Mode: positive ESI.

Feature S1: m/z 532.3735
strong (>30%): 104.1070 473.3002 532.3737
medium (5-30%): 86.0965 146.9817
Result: Likely the lipid LPC O-18:0 (C26H56NO6P, [M+Na]+). It comes off at 343 s.
Annotated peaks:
86.0965: C5H12N+
104.1070: C5H14NO+
146.9817: C2H5NaO4P+
473.3002: C23H47NaO6P+ (loss of C3H9N)
532.3737: C26H56NNaO6P+ precursor

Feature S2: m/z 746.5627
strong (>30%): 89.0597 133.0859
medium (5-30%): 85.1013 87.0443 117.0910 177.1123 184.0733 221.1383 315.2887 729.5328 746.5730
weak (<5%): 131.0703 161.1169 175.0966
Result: [M+NH4]+ of C37H76O13; a weak lead is CCCCCCCCCCCCCOCCOCCOCCOCCOCCOCCOCCOCCOCCOCCOCCOCCO or something close to it. It comes off at 337 s.
Annotated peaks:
85.1013: C6H13+
87.0443: C4H7O2+
89.0597: C4H9O2+
117.0910: C6H13O2+
131.0703: C6H11O3+
133.0859: C6H13O3+
161.1169: C8H17O3+
177.1123: C8H17O4+
184.0733: C9H12O4+•
221.1383: C10H21O5+
315.2887: C19H39O3+
729.5328: C37H77O13+ (loss of NH3)
Candidates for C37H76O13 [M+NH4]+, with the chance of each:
CCCCCCCCCCCCCOCCOCCOCCOCCOCCOCCOCCOCCOCCOCCOCCOCCO (37%)
CC(C)CCCCCCCCCCOCCOCCOCCOCCOCCOCCOCCOCCOCCOCCOCCOCCO (4%)
not listed (59%)

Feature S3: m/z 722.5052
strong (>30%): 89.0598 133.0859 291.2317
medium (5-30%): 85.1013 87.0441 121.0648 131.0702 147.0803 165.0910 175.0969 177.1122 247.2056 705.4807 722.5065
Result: [M+NH4]+ of C37H68O12; a weak lead is CCCCCCCCCc1ccc(OCCOCCOCCOCCOCCOCCOCCOCCOCCOCCOCCO)cc1 or something close to it. Likely class: Phenol ethers. It comes off at 325 s.
Annotated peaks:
85.1013: C6H13+
87.0441: C4H7O2+
89.0598: C4H9O2+
121.0648: C8H9O+
131.0702: C6H11O3+
133.0859: C6H13O3+
147.0803: C10H11O+
165.0910: C10H13O2+
175.0969: C8H15O4+
177.1122: C8H17O4+
247.2056: C17H27O+
291.2317: C19H31O2+
705.4807: C37H69O12+ (loss of NH3)
722.5065: C37H72NO12+ precursor
Candidates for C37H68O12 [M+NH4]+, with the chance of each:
CCCCCCCCCc1ccc(OCCOCCOCCOCCOCCOCCOCCOCCOCCOCCOCCO)cc1 (34%)
CCCCCCC(C)(C)c1ccc(OCCOCCOCCOCCOCCOCCOCCOCCOCCOCCOCCO)cc1 (9%)
CCC(C)CCC(CC)c1ccc(OCCOCCOCCOCCOCCOCCOCCOCCOCCOCCOCCO)cc1 (4%)
not listed (53%)

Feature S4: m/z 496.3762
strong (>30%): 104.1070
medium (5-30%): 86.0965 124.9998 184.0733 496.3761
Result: Likely the lipid LPC O-17:0 (C25H54NO6P, [M+H]+). It comes off at 319 s.
Annotated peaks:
86.0965: C5H12N+
104.1070: C5H14NO+
124.9998: C2H6O4P+
184.0733: C5H15NO4P+
496.3761: C25H55NO6P+ precursor

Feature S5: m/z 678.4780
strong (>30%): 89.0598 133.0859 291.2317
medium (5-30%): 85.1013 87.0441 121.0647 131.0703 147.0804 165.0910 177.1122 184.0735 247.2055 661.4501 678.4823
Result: [M+NH4]+ of C35H64O11; a weak lead is CCCCCCCCCc1ccc(OCCOCCOCCOCCOCCOCCOCCOCCOCCOCCO)cc1 or something close to it. It comes off at 325 s.
Annotated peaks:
85.1013: C6H13+
87.0441: C4H7O2+
89.0598: C4H9O2+
121.0647: C8H9O+
131.0703: C6H11O3+
133.0859: C6H13O3+
147.0804: C10H11O+
165.0910: C10H13O2+
177.1122: C8H17O4+
247.2055: C17H27O+
291.2317: C19H31O2+
661.4501: C35H65O11+ (loss of NH3)
678.4823: C35H68NO11+ precursor
Candidates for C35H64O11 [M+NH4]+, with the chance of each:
CCCCCCCCCc1ccc(OCCOCCOCCOCCOCCOCCOCCOCCOCCOCCO)cc1 (18%)
CCCCCCC(C)(C)c1ccc(OCCOCCOCCOCCOCCOCCOCCOCCOCCOCCO)cc1 (14%)
CC(C)CC(C)CC(C)c1ccc(OCCOCCOCCOCCOCCOCCOCCOCCOCCOCCO)cc1 (6%)
not listed (62%)

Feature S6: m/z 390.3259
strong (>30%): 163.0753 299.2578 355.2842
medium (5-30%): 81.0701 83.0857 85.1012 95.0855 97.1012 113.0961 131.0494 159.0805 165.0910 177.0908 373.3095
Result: Low-mass fragments fit 97.1012 C7H13+, 95.0855 C7H11+, 85.1012 C6H13+, 83.0857 C6H11+, 81.0701 C6H9+. It comes off at 318 s.

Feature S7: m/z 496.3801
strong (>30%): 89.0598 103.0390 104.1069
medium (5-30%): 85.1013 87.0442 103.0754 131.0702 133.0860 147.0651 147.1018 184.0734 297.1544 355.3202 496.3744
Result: Low-mass fragments fit 147.1018 C7H15O3+, 104.1069 C5H14NO+, 103.0390 C4H7O3+, 89.0598 C4H9O2+, 87.0442 C4H7O2+, 85.1013 C6H13+. Often a marker: 104.1069 (choline), 89.0598 (polyethylene glycol unit); isomers are possible. It comes off at 349 s.

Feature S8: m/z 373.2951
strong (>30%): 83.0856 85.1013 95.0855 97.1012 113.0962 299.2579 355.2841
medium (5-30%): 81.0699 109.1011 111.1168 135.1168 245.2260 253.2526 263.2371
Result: Likely formula C21H40O5 ([M+H]+, ion C21H41O5+). It comes off at 318 s.
Annotated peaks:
81.0699: C6H9+
83.0856: C6H11+
85.1013: C6H13+
95.0855: C7H11+
97.1012: C7H13+
109.1011: C8H13+
111.1168: C8H15+
113.0962: C7H13O+
135.1168: C10H15+
245.2260: C18H29+ (loss of C3H12O5)
253.2526: C17H33O+ (loss of C4H8O4)
263.2371: C18H31O+ (loss of C3H10O4)
299.2579: C18H35O3+ (loss of C3H6O2)
355.2841: C21H39O4+ (loss of H2O)

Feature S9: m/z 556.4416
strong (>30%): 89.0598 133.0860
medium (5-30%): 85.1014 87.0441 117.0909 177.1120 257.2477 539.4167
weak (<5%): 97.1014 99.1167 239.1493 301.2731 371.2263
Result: [M+NH4]+ of C28H58O9; a weak lead is Octaethylene glycol monododecyl ether, CCCCCCCCCCCCOCCOCCOCCOCCOCCOCCOCCOCCO or something close to it. It comes off at 346 s.
Annotated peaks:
85.1014: C6H13+
87.0441: C4H7O2+
89.0598: C4H9O2+
97.1014: C7H13+
117.0909: C6H13O2+
133.0860: C6H13O3+
177.1120: C8H17O4+
257.2477: C16H33O2+
371.2263: C16H35O9+ (loss of C12H27N)
539.4167: C28H59O9+ (loss of NH3)
Candidates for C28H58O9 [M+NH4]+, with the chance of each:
Octaethylene glycol monododecyl ether, CCCCCCCCCCCCOCCOCCOCCOCCOCCOCCOCCOCCO (58%)
not listed (42%)

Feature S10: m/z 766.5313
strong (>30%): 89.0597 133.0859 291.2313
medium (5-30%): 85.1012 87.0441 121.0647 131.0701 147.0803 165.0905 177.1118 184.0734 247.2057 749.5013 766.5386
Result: [M+NH4]+ of C39H72O13; a weak lead is CCCCCCCCCc1ccc(OCCOCCOCCOCCOCCOCCOCCOCCOCCOCCOCCOCCO)cc1 or something close to it. It comes off at 322 s.
Annotated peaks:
85.1012: C6H13+
87.0441: C4H7O2+
89.0597: C4H9O2+
121.0647: C8H9O+
131.0701: C6H11O3+
133.0859: C6H13O3+
147.0803: C10H11O+
165.0905: C10H13O2+
177.1118: C8H17O4+
247.2057: C17H27O+
291.2313: C19H31O2+
749.5013: C39H73O13+ (loss of NH3)
766.5386: C39H76NO13+ precursor
Candidates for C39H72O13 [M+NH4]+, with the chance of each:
CCCCCCCCCc1ccc(OCCOCCOCCOCCOCCOCCOCCOCCOCCOCCOCCOCCO)cc1 (33%)
CCCCCCC(C)(C)c1ccc(OCCOCCOCCOCCOCCOCCOCCOCCOCCOCCOCCOCCO)cc1 (4%)
not listed (63%)

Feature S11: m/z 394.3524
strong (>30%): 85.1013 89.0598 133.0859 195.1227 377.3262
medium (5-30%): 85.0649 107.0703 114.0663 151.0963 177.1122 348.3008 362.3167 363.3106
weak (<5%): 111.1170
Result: Likely formula C21H44O5 ([M+NH4]+, ion C21H48NO5+). A better scan would help confirm this. It comes off at 352 s.
Annotated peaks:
85.0649: C5H9O+
85.1013: C6H13+
107.0703: C4H11O3+
111.1170: C8H15+
151.0963: C6H15O4+
195.1227: C8H19O5+ (loss of C13H29N)
363.3106: C20H43O5+ (loss of CH5N)
377.3262: C21H45O5+ (loss of NH3)
Candidates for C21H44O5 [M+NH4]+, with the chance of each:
2-[2-[2-(2-tridecoxyethoxy)ethoxy]ethoxy]ethanol, CCCCCCCCCCCCCOCCOCCOCCOCCO (12%)
2-[2-[2-(2-tridecan-7-yloxyethoxy)ethoxy]ethoxy]ethanol, CCCCCCC(CCCCCC)OCCOCCOCCOCCO (6%)
CCCCCCCCCCCC(C)OCCOCCOCCOCCO (in silico) (4%)
not listed (78%)

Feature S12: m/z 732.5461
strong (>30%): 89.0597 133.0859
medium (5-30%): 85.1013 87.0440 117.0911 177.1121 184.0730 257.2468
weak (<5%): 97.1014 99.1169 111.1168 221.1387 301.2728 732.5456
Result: [M+NH4]+ of C36H74O13; a weak lead is CCCCCCCCCCCCOCCOCCOCCOCCOCCOCCOCCOCCOCCOCCOCCOCCO or something close to it. Likely class: Organooxygen compounds. It comes off at 336 s.
Annotated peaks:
85.1013: C6H13+
87.0440: C4H7O2+
89.0597: C4H9O2+
97.1014: C7H13+
117.0911: C6H13O2+
133.0859: C6H13O3+
177.1121: C8H17O4+
257.2468: C16H33O2+
732.5456: C36H78NO13+ precursor
Candidates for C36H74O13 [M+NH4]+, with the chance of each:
CCCCCCCCCCCCOCCOCCOCCOCCOCCOCCOCCOCCOCCOCCOCCOCCO (55%)
not listed (45%)

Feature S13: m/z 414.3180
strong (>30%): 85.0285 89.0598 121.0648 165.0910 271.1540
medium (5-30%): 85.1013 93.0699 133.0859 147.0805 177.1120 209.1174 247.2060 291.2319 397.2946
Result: Low-mass fragments fit 93.0699 C7H9+, 89.0598 C4H9O2+, 85.1013 C6H13+, 85.0285 C4H5O2+. Often a marker: 89.0598 (polyethylene glycol unit); isomers are possible. It comes off at 339 s.

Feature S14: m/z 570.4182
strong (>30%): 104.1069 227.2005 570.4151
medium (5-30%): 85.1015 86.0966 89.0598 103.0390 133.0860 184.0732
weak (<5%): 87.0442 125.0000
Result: Low-mass fragments fit 104.1069 C5H14NO+, 103.0390 C4H7O3+, 89.0598 C4H9O2+, 86.0966 C5H12N+, 85.1015 C6H13+. Often a marker: 104.1069 (choline); isomers are possible. Tentative formulas, best first: C35H56NO5+ 0.16. It comes off at 324 s.

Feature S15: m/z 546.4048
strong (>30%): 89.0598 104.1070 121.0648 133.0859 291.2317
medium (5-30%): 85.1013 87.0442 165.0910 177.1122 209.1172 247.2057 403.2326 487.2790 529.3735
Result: Ion formula probably C29H56NO8+. It comes off at 333 s.
Annotated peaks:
85.1013: C6H13+
87.0442: C4H7O2+
121.0648: C8H9O+
165.0910: C10H13O2+
209.1172: C12H17O3+
247.2057: C17H27O+
291.2317: C19H31O2+
403.2326: C20H35O8+ (loss of C9H21N)
529.3735: C29H53O8+ (loss of NH3)

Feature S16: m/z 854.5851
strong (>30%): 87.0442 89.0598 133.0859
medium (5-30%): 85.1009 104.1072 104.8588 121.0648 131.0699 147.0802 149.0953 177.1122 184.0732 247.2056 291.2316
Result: [M+NH4]+ of C43H80O15; best candidate, uncertain: CCCCCCCCCc1ccc(OCCOCCOCCOCCOCCOCCOCCOCCOCCOCCOCCOCCOCCOCCO)cc1. It comes off at 322 s.
Annotated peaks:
85.1009: C6H13+
87.0442: C4H7O2+
89.0598: C4H9O2+
121.0648: C8H9O+
131.0699: C6H11O3+
133.0859: C6H13O3+
147.0802: C10H11O+
149.0953: C10H13O+
177.1122: C8H17O4+
247.2056: C17H27O+
291.2316: C19H31O2+
Candidates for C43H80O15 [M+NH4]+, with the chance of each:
CCCCCCCCCc1ccc(OCCOCCOCCOCCOCCOCCOCCOCCOCCOCCOCCOCCOCCOCCO)cc1 (53%)
CCCCCCC(C)(C)c1ccc(OCCOCCOCCOCCOCCOCCOCCOCCOCCOCCOCCOCCOCCOCCO)cc1 (5%)
not listed (42%)

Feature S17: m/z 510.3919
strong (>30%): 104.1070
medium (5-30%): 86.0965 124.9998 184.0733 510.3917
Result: Likely the lipid LPC O-18:0 (C26H56NO6P, [M+H]+). It comes off at 347 s.
Annotated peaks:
86.0965: C5H12N+
104.1070: C5H14NO+
124.9998: C2H6O4P+
184.0733: C5H15NO4P+
510.3917: C26H57NO6P+ precursor

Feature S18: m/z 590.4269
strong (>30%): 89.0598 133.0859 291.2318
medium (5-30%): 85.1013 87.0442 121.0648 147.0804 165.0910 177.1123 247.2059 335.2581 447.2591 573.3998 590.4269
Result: [M+NH4]+ of C31H56O9; a weak lead is CCCCCCCCCc1ccc(OCCOCCOCCOCCOCCOCCOCCOCCO)cc1 or something close to it. It comes off at 328 s.
Annotated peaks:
85.1013: C6H13+
87.0442: C4H7O2+
121.0648: C8H9O+
147.0804: C10H11O+
165.0910: C10H13O2+
247.2059: C17H27O+
291.2318: C19H31O2+
447.2591: C22H39O9+ (loss of C9H21N)
573.3998: C31H57O9+ (loss of NH3)
590.4269: C31H60NO9+ precursor
Candidates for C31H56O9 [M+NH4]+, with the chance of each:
CCCCCCCCCc1ccc(OCCOCCOCCOCCOCCOCCOCCOCCO)cc1 (30%)
CCCCCCC(C)(C)c1ccc(OCCOCCOCCOCCOCCOCCOCCOCCO)cc1 (20%)
not listed (50%)

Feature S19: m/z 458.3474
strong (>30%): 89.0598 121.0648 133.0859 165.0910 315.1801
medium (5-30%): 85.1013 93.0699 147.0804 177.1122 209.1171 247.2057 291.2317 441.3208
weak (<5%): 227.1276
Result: [M+NH4]+ of C25H44O6; a weak lead is CCCCCCCCCc1ccc(OCCOCCOCCOCCOCCO)cc1 or something close to it. Likely class: Benzene and substituted derivatives. It comes off at 336 s.
Annotated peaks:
85.1013: C6H13+
93.0699: C7H9+
121.0648: C8H9O+
147.0804: C10H11O+
165.0910: C10H13O2+
209.1171: C12H17O3+
227.1276: C12H19O4+
247.2057: C17H27O+
315.1801: C16H27O6+ (loss of C9H21N)
441.3208: C25H45O6+ (loss of NH3)
Candidates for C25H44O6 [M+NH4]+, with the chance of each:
CCCCCCC(C)(C)c1ccc(OCCOCCOCCOCCOCCO)cc1 (28%)
CCCCCCCCCc1ccc(OCCOCCOCCOCCOCCO)cc1 (14%)
not listed (58%)

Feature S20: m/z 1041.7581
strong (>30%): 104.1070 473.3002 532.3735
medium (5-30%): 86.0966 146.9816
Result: Likely the lipid LPC O-18:0 (C26H56NO6P, [2M+Na]+). This ion alone may not settle the call. It comes off at 344 s.
Annotated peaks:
86.0966: C5H12N+
104.1070: C5H14NO+

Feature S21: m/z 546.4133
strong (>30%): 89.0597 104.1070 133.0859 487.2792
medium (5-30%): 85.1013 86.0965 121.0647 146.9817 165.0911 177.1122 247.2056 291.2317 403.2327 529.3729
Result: Low-mass fragments fit 104.1070 C5H14NO+, 89.0597 C4H9O2+, 86.0965 C5H12N+, 85.1013 C6H13+. Often a marker: 104.1070 (choline), 89.0597 (polyethylene glycol unit); isomers are possible. It comes off at 330 s.

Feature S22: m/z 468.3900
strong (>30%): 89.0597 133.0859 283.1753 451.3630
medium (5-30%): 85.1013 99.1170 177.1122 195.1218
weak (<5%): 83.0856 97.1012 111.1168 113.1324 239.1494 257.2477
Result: Likely formula C24H50O7 ([M+NH4]+, ion C24H54NO7+). Likely class: Organooxygen compounds. It comes off at 321 s.
Annotated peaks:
85.1013: C6H13+
99.1170: C7H15+
195.1218: C8H19O5+
239.1494: C10H23O6+
257.2477: C16H33O2+
283.1753: C12H27O7+ (loss of C12H27N)
451.3630: C24H51O7+ (loss of NH3)
Candidates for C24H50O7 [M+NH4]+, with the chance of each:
Hexaethylene glycol monododecyl ether, CCCCCCCCCCCCOCCOCCOCCOCCOCCOCCO (38%)
CCCCCCCCCCC(C)OCCOCCOCCOCCOCCOCCO (in silico) (5%)
not listed (57%)

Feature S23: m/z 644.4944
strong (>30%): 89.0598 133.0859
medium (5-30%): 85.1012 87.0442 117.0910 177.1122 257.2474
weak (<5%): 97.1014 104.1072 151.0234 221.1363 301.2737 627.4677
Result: [M+NH4]+ of C32H66O11; a weak lead is CCCCCCCCCCCCOCCOCCOCCOCCOCCOCCOCCOCCOCCOCCO or something close to it. Likely class: Organooxygen compounds. It comes off at 342 s.
Annotated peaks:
85.1012: C6H13+
87.0442: C4H7O2+
89.0598: C4H9O2+
97.1014: C7H13+
117.0910: C6H13O2+
133.0859: C6H13O3+
151.0234: C4H7O6+
177.1122: C8H17O4+
257.2474: C16H33O2+
301.2737: C18H37O3+
Candidates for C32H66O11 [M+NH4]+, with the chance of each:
CCCCCCCCCCCCOCCOCCOCCOCCOCCOCCOCCOCCOCCOCCO (66%)
CC(C)CC(C)CC(CC(C)C)OCCOCCOCCOCCOCCOCCOCCOCCOCCOCCO (3%)
not listed (31%)

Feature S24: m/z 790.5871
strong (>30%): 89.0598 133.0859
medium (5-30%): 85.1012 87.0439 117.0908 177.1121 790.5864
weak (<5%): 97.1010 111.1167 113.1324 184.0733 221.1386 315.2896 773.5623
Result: Likely formula C39H80O14 ([M+NH4]+, ion C39H84NO14+). It comes off at 331 s.
Annotated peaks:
85.1012: C6H13+
87.0439: C4H7O2+
89.0598: C4H9O2+
97.1010: C7H13+
111.1167: C8H15+
113.1324: C8H17+
117.0908: C6H13O2+
133.0859: C6H13O3+
177.1121: C8H17O4+
221.1386: C10H21O5+
315.2896: C19H39O3+
790.5864: C39H84NO14+ precursor
Candidates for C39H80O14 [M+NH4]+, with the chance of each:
CCCCCCCCCCCCCOCCOCCOCCOCCOCCOCCOCCOCCOCCOCCOCCOCCOCCO (45%)
CC(C)CCCCCCCCCCOCCOCCOCCOCCOCCOCCOCCOCCOCCOCCOCCOCCOCCO (5%)
not listed (50%)

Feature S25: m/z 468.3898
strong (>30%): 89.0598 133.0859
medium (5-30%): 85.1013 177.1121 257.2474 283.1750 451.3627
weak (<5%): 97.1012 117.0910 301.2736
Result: Likely formula C24H50O7 ([M+NH4]+, ion C24H54NO7+). Likely class: Organooxygen compounds. It comes off at 348 s.
Annotated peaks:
85.1013: C6H13+
257.2474: C16H33O2+
283.1750: C12H27O7+ (loss of C12H27N)
451.3627: C24H51O7+ (loss of NH3)
Candidates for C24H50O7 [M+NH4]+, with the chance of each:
Hexaethylene glycol monododecyl ether, CCCCCCCCCCCCOCCOCCOCCOCCOCCOCCO (38%)
CCCCCCCCCCC(C)OCCOCCOCCOCCOCCOCCO (in silico) (5%)
not listed (57%)

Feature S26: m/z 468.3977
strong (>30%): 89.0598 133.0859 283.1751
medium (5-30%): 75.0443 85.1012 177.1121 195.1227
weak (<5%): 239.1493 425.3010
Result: Low-mass fragments fit 89.0598 C4H9O2+, 85.1012 C6H13+, 75.0443 C3H7O2+. Often a marker: 89.0598 (polyethylene glycol unit); isomers are possible. It comes off at 341 s.

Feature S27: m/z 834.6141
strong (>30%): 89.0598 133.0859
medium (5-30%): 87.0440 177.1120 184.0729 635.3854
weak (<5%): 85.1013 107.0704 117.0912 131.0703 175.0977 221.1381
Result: [M+NH4]+ of C41H84O15; a weak lead is CCCCCCCCCCCCCOCCOCCOCCOCCOCCOCCOCCOCCOCCOCCOCCOCCOCCOCCO or something close to it. It comes off at 350 s.
Annotated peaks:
85.1013: C6H13+
87.0440: C4H7O2+
89.0598: C4H9O2+
117.0912: C6H13O2+
131.0703: C6H11O3+
133.0859: C6H13O3+
177.1120: C8H17O4+
221.1381: C10H21O5+
635.3854: C28H59O15+ (loss of C13H29N)
Candidates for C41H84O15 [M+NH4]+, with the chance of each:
CCCCCCCCCCCCCOCCOCCOCCOCCOCCOCCOCCOCCOCCOCCOCCOCCOCCOCCO (67%)
not listed (33%)

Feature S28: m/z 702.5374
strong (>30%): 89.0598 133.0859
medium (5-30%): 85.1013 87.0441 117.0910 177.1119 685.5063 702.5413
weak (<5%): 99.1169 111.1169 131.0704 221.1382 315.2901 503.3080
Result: Likely formula C35H72O12 ([M+NH4]+, ion C35H76NO12+). Likely class: Organooxygen compounds. It comes off at 332 s.
Annotated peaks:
85.1013: C6H13+
87.0441: C4H7O2+
89.0598: C4H9O2+
99.1169: C7H15+
117.0910: C6H13O2+
131.0704: C6H11O3+
133.0859: C6H13O3+
177.1119: C8H17O4+
221.1382: C10H21O5+
503.3080: C22H47O12+ (loss of C13H29N)
685.5063: C35H73O12+ (loss of NH3)
702.5413: C35H76NO12+ precursor
Candidates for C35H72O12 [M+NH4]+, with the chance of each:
CCCCCCCCCCCCCOCCOCCOCCOCCOCCOCCOCCOCCOCCOCCOCCO (47%)
CC(C)CCCCCCCCCCOCCOCCOCCOCCOCCOCCOCCOCCOCCOCCOCCO (4%)
not listed (49%)

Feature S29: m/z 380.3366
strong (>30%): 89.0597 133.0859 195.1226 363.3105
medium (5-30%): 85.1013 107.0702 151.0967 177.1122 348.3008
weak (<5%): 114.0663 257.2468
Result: Likely 3,6,9,12-Tetraoxatetracosan-1-ol, CCCCCCCCCCCCOCCOCCOCCOCCO or a close isomer (C20H42O5, [M+NH4]+). Likely class: Organooxygen compounds. It comes off at 350 s.
Annotated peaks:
85.1013: C6H13+
107.0702: C4H11O3+
151.0967: C6H15O4+
195.1226: C8H19O5+ (loss of C12H27N)
363.3105: C20H43O5+ (loss of NH3)
Candidates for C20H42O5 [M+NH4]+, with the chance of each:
3,6,9,12-Tetraoxatetracosan-1-ol, CCCCCCCCCCCCOCCOCCOCCOCCO (82%)
2-[2-[2-[2-(3-methylundecoxy)ethoxy]ethoxy]ethoxy]ethanol, CCCCCCCCC(C)CCOCCOCCOCCOCCO (6%)
not listed (12%)

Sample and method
Source: Tunicata
Instrument: Q Exactive
Preparation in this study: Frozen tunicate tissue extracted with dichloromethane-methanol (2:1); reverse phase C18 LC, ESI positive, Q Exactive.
This injection: strain: Didemnum sp - Black and cream patch; method: C18 reverse phase, ESI positive, Q Exactive; material: tunicate tissue; extract: dichloromethane-methanol (2:1)
Data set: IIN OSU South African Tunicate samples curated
